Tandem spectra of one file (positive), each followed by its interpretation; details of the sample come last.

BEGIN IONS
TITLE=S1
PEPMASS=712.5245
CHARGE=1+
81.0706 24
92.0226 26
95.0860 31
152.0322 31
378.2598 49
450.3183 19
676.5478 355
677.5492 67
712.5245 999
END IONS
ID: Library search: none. No formula scored well. By mass alone: 95.0860 C7H11+, 81.0706 C6H9+. RT = 15.8 min

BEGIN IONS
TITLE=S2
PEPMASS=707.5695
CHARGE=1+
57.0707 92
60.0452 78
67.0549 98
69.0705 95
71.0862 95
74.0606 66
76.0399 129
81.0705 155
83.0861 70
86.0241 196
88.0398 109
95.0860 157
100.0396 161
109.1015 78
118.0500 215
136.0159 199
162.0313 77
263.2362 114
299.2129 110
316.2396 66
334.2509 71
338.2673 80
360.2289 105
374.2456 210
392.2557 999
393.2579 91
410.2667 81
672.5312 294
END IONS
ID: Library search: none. No formula scored well. By mass alone: 118.0500 C4H8NO3+, 109.1015 C8H13+, 100.0396 C4H6NO2+, 95.0860 C7H11+, 88.0398 C3H6NO2+, 86.0241 C3H4NO2+, 83.0861 C6H11+, 81.0705 C6H9+, 76.0399 C2H6NO2+, 74.0606 C3H8NO+, 71.0862 C5H11+, 69.0705 C5H9+, 67.0549 C5H7+. RT = 15.9 min

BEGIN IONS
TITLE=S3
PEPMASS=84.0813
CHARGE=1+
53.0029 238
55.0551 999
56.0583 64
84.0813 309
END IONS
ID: Best ion formula, uncertain: C5H10N+. RT = 15.9 min.
Assigned peaks: 55.0551: C4H7+ (CH3N lost); 84.0813: C5H10N+ precursor

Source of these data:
Source: Homo sapiens
Instrument: Q-Exactive MS
Study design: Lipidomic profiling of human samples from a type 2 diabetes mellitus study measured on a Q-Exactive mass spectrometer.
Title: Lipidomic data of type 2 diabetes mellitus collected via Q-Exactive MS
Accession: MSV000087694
